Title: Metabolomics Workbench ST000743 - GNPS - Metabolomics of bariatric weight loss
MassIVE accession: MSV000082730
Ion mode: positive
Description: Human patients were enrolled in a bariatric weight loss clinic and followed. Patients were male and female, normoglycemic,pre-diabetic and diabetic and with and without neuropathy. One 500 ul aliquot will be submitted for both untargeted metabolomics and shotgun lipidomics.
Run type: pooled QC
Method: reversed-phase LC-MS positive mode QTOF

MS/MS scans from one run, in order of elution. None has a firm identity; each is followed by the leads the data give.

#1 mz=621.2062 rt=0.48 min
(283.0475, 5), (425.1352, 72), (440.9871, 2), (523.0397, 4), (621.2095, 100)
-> Tentative formulas, best first: C30H34N2NaO11+ (score 0.12, explains 60%). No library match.

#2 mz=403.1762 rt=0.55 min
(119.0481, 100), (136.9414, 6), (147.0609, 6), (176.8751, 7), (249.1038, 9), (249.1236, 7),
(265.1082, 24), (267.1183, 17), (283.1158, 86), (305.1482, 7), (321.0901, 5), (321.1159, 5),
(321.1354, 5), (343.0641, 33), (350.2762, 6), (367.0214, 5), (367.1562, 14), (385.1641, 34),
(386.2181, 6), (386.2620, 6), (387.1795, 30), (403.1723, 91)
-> Losses from the precursor: H2O to 385.1641, 2 H2O to 367.1562. Formula: undetermined. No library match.

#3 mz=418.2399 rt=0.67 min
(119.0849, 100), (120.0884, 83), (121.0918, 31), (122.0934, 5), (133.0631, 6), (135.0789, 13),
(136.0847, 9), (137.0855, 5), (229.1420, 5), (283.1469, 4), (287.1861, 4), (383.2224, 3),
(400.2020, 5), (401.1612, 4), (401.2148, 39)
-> Losses from the precursor: NH3 to 401.2148. Low-mass fragments fit 119.0849 C9H11+. Formula: undetermined. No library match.

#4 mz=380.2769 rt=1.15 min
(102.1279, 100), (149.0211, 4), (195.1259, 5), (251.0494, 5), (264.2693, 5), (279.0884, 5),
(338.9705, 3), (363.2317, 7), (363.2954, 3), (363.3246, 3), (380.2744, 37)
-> Low-mass fragments fit 102.1279 C6H16N+. Tentative formulas, best first: C22H38NO4+ (score 0.12, explains 45%). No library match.

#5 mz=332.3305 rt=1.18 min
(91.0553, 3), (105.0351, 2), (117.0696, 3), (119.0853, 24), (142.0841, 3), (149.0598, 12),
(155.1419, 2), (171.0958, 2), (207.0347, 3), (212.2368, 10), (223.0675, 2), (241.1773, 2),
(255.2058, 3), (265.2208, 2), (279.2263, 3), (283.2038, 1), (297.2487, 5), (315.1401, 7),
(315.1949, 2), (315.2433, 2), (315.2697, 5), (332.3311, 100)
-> Best ion formula, uncertain: C23H42N+.

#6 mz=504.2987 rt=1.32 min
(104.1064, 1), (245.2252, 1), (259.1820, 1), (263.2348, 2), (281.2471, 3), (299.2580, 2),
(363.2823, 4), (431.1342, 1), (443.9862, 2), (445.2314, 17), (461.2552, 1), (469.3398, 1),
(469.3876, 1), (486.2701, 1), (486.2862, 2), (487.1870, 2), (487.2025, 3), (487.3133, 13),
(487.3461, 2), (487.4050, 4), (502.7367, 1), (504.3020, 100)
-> Losses from the precursor: H2O to 486.2862, C2H8NO4P to 363.2823. Low-mass fragments fit 104.1064 C5H14NO+. Formula: undetermined. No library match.

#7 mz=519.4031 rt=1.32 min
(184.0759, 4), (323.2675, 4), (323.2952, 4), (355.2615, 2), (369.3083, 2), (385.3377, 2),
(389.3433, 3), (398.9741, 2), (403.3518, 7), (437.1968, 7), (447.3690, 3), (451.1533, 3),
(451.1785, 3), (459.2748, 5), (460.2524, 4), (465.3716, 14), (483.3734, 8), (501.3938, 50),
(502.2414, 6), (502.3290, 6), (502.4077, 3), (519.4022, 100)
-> Losses from the precursor: H2O to 501.3938, 3 H2O to 465.3716. Formula: undetermined. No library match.

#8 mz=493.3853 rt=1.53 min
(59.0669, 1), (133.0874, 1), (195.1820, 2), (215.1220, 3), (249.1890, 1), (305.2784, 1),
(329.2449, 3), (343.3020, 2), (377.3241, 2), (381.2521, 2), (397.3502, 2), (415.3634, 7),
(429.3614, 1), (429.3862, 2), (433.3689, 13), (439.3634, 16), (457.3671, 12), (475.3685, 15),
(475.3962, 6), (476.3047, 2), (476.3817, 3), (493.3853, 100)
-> Formula: undetermined. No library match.

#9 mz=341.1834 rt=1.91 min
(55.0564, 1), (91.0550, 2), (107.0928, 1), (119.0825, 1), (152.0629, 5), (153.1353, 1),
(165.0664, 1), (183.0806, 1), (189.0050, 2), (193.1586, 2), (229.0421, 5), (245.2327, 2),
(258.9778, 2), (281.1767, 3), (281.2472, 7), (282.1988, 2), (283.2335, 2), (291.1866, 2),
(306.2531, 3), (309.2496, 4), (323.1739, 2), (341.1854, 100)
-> Losses from the precursor: H2O to 323.1739. Low-mass fragments fit 91.0550 C7H7+. Possible markers: 91.0550 (benzyl or tropylium). Formula: undetermined. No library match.

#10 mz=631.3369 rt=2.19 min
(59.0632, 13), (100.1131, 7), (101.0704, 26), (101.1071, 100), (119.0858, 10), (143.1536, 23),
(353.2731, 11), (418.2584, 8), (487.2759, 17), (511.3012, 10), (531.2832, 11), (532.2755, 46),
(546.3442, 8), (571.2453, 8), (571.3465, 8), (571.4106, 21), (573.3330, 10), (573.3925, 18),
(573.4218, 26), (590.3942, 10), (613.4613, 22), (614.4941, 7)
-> Low-mass fragments fit 143.1536 C8H19N2+, 119.0858 C9H11+, 101.1071 C5H13N2+, 101.0704 C4H9N2O+, 100.1131 C6H14N+. Formula: undetermined. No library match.

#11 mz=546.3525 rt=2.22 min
(146.9818, 7) = C2H5NaO4P+, (341.3046, 10) = C21H41O3+, (487.2798, 31) = C23H45NaO7P+ loss of C3H9N, (546.3536, 100) = C26H54NNaO7P+ precursor
-> Likely the lipid LPC 18:0 (C26H54NO7P, [M+Na]+). (p = 0.74)

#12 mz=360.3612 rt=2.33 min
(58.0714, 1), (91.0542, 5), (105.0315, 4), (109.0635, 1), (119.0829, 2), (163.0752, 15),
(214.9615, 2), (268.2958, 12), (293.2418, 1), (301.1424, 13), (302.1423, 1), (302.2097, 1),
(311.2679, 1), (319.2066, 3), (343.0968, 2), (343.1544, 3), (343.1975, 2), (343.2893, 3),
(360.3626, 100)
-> Best ion formula, uncertain: C25H46N+. This spectrum alone may not be enough to confirm it.

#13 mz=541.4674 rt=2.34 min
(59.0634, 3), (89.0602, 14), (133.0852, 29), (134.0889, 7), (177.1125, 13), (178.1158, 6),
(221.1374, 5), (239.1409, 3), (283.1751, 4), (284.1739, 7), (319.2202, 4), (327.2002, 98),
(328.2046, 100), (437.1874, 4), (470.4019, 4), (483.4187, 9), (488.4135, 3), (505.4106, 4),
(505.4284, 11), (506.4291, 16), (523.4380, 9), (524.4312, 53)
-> Losses from the precursor: H2O + NH3 to 506.4291. Low-mass fragments fit 89.0602 C4H9O2+. Formula: undetermined. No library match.

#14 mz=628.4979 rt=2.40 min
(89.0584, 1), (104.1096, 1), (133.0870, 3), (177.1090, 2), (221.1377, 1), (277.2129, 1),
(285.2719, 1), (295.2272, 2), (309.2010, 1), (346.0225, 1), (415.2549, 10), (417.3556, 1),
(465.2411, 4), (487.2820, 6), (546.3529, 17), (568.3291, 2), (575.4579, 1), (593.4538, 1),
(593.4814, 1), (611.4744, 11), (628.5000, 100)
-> Best ion formula, uncertain: C32H70NO10+. This spectrum alone may not be enough to confirm it.

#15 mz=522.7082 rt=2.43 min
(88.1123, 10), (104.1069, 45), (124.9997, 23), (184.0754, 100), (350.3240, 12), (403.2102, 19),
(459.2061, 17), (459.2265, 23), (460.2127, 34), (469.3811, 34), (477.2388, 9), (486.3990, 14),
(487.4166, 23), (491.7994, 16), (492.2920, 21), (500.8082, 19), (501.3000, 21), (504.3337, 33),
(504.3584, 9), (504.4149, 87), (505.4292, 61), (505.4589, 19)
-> Low-mass fragments fit 104.1069 C5H14NO+, 88.1123 C5H14N+. Possible markers: 104.1069 (choline). Formula: undetermined. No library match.
